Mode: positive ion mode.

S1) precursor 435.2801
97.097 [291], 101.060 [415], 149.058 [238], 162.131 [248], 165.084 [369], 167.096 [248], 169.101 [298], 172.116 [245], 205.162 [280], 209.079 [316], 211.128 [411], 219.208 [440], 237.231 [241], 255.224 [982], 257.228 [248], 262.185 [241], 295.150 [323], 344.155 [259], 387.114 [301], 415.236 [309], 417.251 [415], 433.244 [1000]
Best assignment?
By mass alone: 169.101 C13H13+. No formula scored well. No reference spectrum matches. RT = 268 s

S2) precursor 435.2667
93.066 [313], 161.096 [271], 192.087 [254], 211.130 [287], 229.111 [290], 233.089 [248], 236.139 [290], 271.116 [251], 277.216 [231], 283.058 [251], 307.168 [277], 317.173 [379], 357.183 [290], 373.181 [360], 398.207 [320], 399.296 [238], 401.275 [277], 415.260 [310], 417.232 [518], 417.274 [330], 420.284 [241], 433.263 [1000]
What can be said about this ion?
Mass differences fit HF to 415.260. No formula scored well. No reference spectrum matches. RT = 264 s

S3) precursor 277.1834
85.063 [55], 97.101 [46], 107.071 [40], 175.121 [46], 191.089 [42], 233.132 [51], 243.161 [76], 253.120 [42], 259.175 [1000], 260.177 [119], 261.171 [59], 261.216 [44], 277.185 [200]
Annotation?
Best ion formula, uncertain: C14H29O3S+. A better scan would help confirm this. RT = 263 s

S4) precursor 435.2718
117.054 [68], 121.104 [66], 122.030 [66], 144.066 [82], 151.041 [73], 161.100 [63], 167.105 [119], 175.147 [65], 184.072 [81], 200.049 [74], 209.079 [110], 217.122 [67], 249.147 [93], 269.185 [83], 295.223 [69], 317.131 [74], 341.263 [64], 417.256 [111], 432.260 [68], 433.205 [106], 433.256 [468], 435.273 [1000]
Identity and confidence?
Best ion formula, uncertain: C25H39O6+. A better scan would help confirm this. RT = 265 s

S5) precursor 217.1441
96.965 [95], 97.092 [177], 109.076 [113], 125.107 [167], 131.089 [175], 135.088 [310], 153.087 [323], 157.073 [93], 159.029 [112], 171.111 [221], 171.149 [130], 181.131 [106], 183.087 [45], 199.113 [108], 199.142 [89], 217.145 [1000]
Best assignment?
The ion is C11H21O4+. A better scan would help confirm this. Some main peaks are unassigned, so the spectrum may be mixed. RT = 260 s

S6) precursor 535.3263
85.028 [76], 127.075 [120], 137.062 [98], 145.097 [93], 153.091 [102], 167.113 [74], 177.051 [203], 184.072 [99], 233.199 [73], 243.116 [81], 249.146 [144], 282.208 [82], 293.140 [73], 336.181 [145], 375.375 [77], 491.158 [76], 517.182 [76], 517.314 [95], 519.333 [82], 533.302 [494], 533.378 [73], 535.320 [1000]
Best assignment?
Mass differences fit H2O to 517.314. By mass alone: 85.028 C4H5O2+. No formula scored well. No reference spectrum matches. RT = 264 s

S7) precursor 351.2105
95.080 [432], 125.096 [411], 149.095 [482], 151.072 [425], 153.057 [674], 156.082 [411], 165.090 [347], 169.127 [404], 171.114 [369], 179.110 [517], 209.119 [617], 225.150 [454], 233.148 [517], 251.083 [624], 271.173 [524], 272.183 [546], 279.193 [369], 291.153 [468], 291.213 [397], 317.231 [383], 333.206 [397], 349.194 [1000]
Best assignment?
Best ion formula, uncertain: C18H32NaO5+. Another ion of the same compound would help confirm this. RT = 271 s

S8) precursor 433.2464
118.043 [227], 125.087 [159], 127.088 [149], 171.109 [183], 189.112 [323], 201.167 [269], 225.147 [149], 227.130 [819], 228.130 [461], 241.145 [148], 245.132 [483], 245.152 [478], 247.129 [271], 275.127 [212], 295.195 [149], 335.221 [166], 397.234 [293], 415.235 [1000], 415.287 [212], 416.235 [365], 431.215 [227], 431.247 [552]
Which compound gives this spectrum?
Mass differences fit H2O to 415.235. By mass alone: 127.088 C6H11N2O+. No formula scored well. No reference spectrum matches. RT = 261 s

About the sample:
Organism or sample type: Homo sapiens
Mass spectrometer: maXis
Preparation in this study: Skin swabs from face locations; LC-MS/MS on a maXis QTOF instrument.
Sample metadata: treatment: Colgate facial cleanser; time: day 1, 4 hours after first use; material: facial skin swab
Project: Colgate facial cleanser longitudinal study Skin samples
Keywords: Facial cleanser, skin, temporal
